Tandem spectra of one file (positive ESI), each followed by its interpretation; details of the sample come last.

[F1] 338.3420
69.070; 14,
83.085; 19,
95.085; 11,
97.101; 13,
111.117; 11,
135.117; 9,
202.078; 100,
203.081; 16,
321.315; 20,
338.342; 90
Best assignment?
The ion is C22H44NO+. Eluted at 831 s.

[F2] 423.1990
123.042; 9 = C5H8NaO2+,
123.081; 6,
193.084; 6 = C9H14NaO3+,
202.078; 100,
203.081; 17,
237.110; 7 = C11H18NaO4+ (C9H14O4 lost),
251.127; 7,
293.136; 6 = C14H22NaO5+ (C6H10O3 lost),
365.193; 6 = C18H30NaO6+ (C2H2O2 lost),
423.199; 54 = C20H32NaO8+ precursor
Annotation?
Likely formula C20H32O8 ([M+Na]+, ion C20H32NaO8+). Eluted at 832 s.

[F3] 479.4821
69.070; 23 = C5H9+,
83.085; 18 = C6H11+,
97.101; 18 = C7H13+,
109.101; 22 = C8H13+,
111.117; 20 = C8H15+,
123.117; 16 = C9H15+,
151.148; 15 = C11H19+,
202.078; 100,
203.080; 15,
479.481; 14 = C32H63O2+ precursor
Which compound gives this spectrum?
Ion formula probably C32H63O2+. Eluted at 832 s.

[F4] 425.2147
123.042; 23 = C5H8NaO2+,
137.057; 11 = C6H10NaO2+,
193.083; 8 = C9H14NaO3+,
195.099; 7 = C9H16NaO3+,
202.078; 100,
203.082; 10,
209.078; 9 = C9H14NaO4+,
237.110; 19 = C11H18NaO4+ (C9H16O4 lost),
295.151; 12 = C14H24NaO5+ (C6H10O3 lost),
425.215; 81 = C20H34NaO8+ precursor
Which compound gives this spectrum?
Likely formula C20H34O8 ([M+Na]+, ion C20H34NaO8+). A better scan would help confirm this. Eluted at 832 s.

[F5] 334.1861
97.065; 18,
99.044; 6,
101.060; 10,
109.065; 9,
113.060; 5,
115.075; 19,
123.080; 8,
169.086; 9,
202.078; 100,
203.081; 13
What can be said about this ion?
Ion formula probably C15H28NO7+. This ion alone may not settle the call. Some main peaks are unassigned, so the spectrum may be mixed. Eluted at 833 s.

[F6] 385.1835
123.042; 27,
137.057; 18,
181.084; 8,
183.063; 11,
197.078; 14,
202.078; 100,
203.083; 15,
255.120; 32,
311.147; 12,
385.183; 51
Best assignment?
Ion formula probably C17H30NaO8+. Eluted at 833 s.

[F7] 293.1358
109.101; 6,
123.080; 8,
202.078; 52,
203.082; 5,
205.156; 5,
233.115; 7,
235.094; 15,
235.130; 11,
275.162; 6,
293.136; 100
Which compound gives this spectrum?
Precursor loses C2H4O2 to 233.115. Fragments with one fitting formula: 109.101 C8H13+. Formula: undetermined. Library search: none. Eluted at 834 s.

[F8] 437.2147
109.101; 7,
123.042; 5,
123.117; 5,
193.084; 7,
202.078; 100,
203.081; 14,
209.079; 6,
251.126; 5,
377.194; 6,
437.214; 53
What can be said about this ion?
Fragments with one fitting formula: 123.117 C9H15+, 109.101 C8H13+. Formula: undetermined. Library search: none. Eluted at 835 s.

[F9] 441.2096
123.042; 26 = C5H8NaO2+,
137.057; 15 = C6H10NaO2+,
181.084; 6 = C8H14NaO3+,
193.084; 7 = C9H14NaO3+,
197.079; 8 = C8H14NaO4+,
202.078; 100,
203.081; 17,
237.109; 8 = C11H18NaO4+,
311.146; 9 = C14H24NaO6+ (C6H10O3 lost),
441.209; 47 = C20H34NaO9+ precursor
Which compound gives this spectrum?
Ion formula probably C20H34NaO9+. This ion alone may not settle the call. Eluted at 837 s.

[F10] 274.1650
101.060; 10 = C5H9O2+ (C8H15NO3 lost),
111.080; 12 = C7H11O+ (C6H13NO4 lost),
113.060; 17 = C6H9O2+ (C7H15NO3 lost),
193.122; 23 = C12H17O2+ (CH7NO3 lost),
202.078; 100,
203.081; 17,
211.133; 15 = C12H19O3+ (CH5NO2 lost),
221.117; 18 = C13H17O3+ (2 H2O + NH3 lost),
239.128; 37 = C13H19O4+ (H2O + NH3 lost),
257.139; 24 = C13H21O5+ (NH3 lost)
What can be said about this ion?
Likely formula C13H20O5 ([M+NH4]+, ion C13H24NO5+). Eluted at 838 s.

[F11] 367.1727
123.042; 29 = C5H8NaO2+,
137.057; 19 = C6H10NaO2+,
179.068; 10 = C8H12NaO3+ (C9H16O4 lost),
181.084; 9 = C8H14NaO3+ (C9H14O4 lost),
193.084; 9 = C9H14NaO3+ (C8H14O4 lost),
202.078; 81,
203.082; 11,
237.110; 28 = C11H18NaO4+ (C6H10O3 lost),
293.137; 11 = C14H22NaO5+ (C3H6O2 lost),
367.173; 100 = C17H28NaO7+ precursor
Identity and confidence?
Likely formula C17H28O7 ([M+Na]+, ion C17H28NaO7+). Eluted at 838 s.

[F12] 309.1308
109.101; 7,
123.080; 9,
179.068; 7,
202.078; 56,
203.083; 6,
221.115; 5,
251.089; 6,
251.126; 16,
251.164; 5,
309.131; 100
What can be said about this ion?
Ion formula probably C14H22NaO6+. Eluted at 839 s.

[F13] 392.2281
69.070; 3,
95.086; 4,
97.065; 13 = C6H9O+,
99.044; 7 = C5H7O2+,
101.060; 4 = C5H9O2+,
113.060; 9 = C6H9O2+,
115.075; 7 = C6H11O2+,
123.081; 5,
202.078; 100,
203.082; 13
What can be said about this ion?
Ion formula probably C18H34NO8+. This ion alone may not settle the call. Eluted at 839 s.

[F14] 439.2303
97.065; 6 = C6H9O+,
123.042; 13 = C5H8NaO2+,
123.081; 7,
193.084; 10 = C9H14NaO3+,
202.078; 100,
203.082; 12,
209.079; 11 = C9H14NaO4+,
223.094; 6 = C10H16NaO4+,
267.121; 10 = C12H20NaO5+ (C9H16O3 lost),
439.231; 87 = C21H36NaO8+ precursor
Best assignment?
Ion formula probably C21H36NaO8+. Eluted at 840 s.

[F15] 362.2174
97.065; 28 = C6H9O+,
99.044; 24 = C5H7O2+,
101.060; 16 = C5H9O2+,
109.065; 10 = C7H9O+,
111.081; 10 = C7H11O+,
113.060; 23 = C6H9O2+,
115.075; 9 = C6H11O2+,
123.080; 11,
202.078; 100,
203.081; 18
Identity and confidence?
Likely formula C17H28O7 ([M+NH4]+, ion C17H32NO7+). This ion alone may not settle the call. Eluted at 840 s.

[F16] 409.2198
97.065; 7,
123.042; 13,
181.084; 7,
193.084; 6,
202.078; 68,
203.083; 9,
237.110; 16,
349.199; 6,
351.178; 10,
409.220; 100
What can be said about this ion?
Likely formula C20H34O7 ([M+Na]+, ion C20H34NaO7+). Eluted at 840 s.

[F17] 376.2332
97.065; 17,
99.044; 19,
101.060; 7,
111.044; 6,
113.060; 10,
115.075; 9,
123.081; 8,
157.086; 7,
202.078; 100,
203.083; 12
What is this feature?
Ion formula probably C18H34NO7+. This ion alone may not settle the call. Eluted at 841 s.

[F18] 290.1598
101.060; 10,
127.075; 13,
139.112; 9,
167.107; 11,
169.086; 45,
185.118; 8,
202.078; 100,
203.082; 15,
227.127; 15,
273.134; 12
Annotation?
Ion formula probably C13H24NO6+. Eluted at 843 s.

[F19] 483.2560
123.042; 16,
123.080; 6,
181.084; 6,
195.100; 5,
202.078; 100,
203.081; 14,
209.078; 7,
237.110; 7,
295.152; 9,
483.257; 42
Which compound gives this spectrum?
Formula: undetermined. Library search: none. Eluted at 844 s.

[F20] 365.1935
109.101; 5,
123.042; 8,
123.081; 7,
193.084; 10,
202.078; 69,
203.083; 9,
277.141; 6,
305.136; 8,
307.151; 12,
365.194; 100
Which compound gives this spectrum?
Ion formula probably C18H30NaO6+. Possibly formed in the source. Eluted at 845 s.

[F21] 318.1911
95.086; 12 = C7H11+,
97.065; 29 = C6H9O+,
99.044; 30 = C5H7O2+,
101.060; 29 = C5H9O2+,
113.060; 16 = C6H9O2+,
115.075; 17 = C6H11O2+,
137.096; 9 = C9H13O+ (C6H15NO5 lost),
169.086; 14 = C9H13O3+ (C6H15NO3 lost),
202.078; 100,
203.082; 14
Best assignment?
Ion formula probably C15H28NO6+. The call may need more than this one scan. Eluted at 845 s.

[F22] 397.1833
121.062; 5 = C6H10NaO+,
123.042; 12 = C5H8NaO2+,
123.080; 6,
193.084; 5 = C9H14NaO3+,
202.078; 100,
203.081; 16,
209.079; 18 = C9H14NaO4+ (C9H16O4 lost),
237.110; 7 = C11H18NaO4+ (C7H12O4 lost),
267.121; 6 = C12H20NaO5+ (C6H10O3 lost),
397.183; 64 = C18H30NaO8+ precursor
Which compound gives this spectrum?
Ion formula probably C18H30NaO8+. Eluted at 845 s.

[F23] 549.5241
69.070; 12 = C5H9+,
83.086; 12 = C6H11+,
95.086; 11 = C7H11+,
97.101; 15 = C7H13+,
109.101; 16 = C8H13+,
111.117; 12 = C8H15+,
151.148; 11 = C11H19+,
202.078; 100,
203.082; 14,
531.515; 32 = C36H67O2+ (H2O lost)
Annotation?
Ion formula probably C36H69O3+. This ion alone may not settle the call. Eluted at 846 s.

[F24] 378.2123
57.034; 10 = C3H5O+,
71.049; 8 = C4H7O+,
97.065; 17 = C6H9O+,
99.044; 11 = C5H7O2+,
101.060; 13 = C5H9O2+,
111.081; 12 = C7H11O+,
113.060; 10 = C6H9O2+,
115.075; 13 = C6H11O2+,
202.078; 100,
203.082; 9
What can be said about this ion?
Ion formula probably C17H32NO8+. Eluted at 847 s.
Possible structures for C17H28O8 [M+NH4]+ (probability): C(OCC(COCC1CO1)(COCC1CO1)COCC1CO1)C1CO1, p=19% | none of these, p=81%

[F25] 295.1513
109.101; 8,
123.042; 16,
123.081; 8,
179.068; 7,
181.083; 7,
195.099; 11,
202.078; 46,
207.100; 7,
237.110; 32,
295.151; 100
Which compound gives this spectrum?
Likely magnesium adduct ion: MgC16H24O2Na+. Eluted at 847 s.

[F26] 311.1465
109.101; 6 = C8H13+,
123.042; 17 = C5H8NaO2+ (C9H16O4 lost),
137.057; 7 = C6H10NaO2+ (C8H14O4 lost),
181.084; 12 = C8H14NaO3+ (C6H10O3 lost),
193.083; 7 = C9H14NaO3+ (C5H10O3 lost),
195.100; 6 = C9H16NaO3+ (C5H8O3 lost),
202.078; 35,
237.110; 17 = C11H18NaO4+ (C3H6O2 lost),
253.140; 6,
311.147; 100 = C14H24NaO6+ precursor
Best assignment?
Ion formula probably C14H24NaO6+. Eluted at 848 s.

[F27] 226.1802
81.070; 14 = C6H9+ (C7H15NO2 lost),
83.086; 22 = C6H11+ (C7H13NO2 lost),
90.977; 20,
95.086; 13 = C7H11+ (C6H13NO2 lost),
97.101; 14 = C7H13+ (C6H11NO2 lost),
163.148; 20 = C12H19+ (CH5NO2 lost),
173.133; 11 = C13H17+ (2 H2O + NH3 lost),
180.175; 32 = C12H22N+ (CH2O2 lost),
202.078; 74,
226.180; 100 = C13H24NO2+ precursor
Which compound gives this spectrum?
The ion is C13H24NO2+. Eluted at 848 s.

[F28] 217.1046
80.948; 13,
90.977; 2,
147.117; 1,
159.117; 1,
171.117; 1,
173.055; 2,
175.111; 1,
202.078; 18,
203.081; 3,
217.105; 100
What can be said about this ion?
Likely inorganic or metal-containing ion. A better scan would help confirm this. Eluted at 849 s.

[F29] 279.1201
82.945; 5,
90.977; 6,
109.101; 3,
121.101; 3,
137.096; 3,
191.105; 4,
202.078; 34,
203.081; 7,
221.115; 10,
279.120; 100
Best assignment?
The ion is C13H20NaO5+. This ion alone may not settle the call. Eluted at 849 s.

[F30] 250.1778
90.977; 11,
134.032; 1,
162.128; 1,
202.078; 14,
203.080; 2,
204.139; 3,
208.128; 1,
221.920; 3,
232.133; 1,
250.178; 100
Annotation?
The ion is C13H25NNaO2+. This ion alone may not settle the call. Eluted at 850 s.

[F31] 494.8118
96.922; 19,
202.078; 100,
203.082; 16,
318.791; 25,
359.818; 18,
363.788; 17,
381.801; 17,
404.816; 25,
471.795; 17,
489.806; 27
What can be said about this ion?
Likely inorganic or metal-containing ion. Eluted at 850 s.

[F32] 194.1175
58.065; 4 = C3H8N+ (C8H8O2 lost),
93.070; 2 = C7H9+ (C4H7NO2 lost),
135.044; 12 = C8H7O2+ (C3H9N lost),
135.117; 5 = C10H15+ (CHNO2 lost),
142.978; 5,
152.107; 2 = C9H14NO+ (C2H2O lost),
165.994; 2,
170.973; 7,
176.107; 6 = C11H14NO+ (H2O lost),
194.117; 100 = C11H16NO2+ precursor
What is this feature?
Likely formula C11H15NO2 ([M+H]+, ion C11H16NO2+). Eluted at 851 s.

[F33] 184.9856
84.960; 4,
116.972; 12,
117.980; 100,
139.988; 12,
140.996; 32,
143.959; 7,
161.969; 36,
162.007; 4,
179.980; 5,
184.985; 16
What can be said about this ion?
Likely inorganic or metal-containing ion. Eluted at 852 s.

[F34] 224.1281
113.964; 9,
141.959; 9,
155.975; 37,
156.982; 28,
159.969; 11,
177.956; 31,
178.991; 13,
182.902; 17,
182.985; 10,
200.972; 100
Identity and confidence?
Ion formula probably C12H18NO3+. This ion alone may not settle the call. Some main peaks are unassigned, so the spectrum may be mixed. Eluted at 852 s.

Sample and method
Instrument: Orbitrap Exploris 480
Method: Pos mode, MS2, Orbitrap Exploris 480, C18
Run type: blank
Dataset: DOM Interlab Ring Trial LCMS - Lab 26
Keywords: LCMS, DOM, Algal, Interlab
Repository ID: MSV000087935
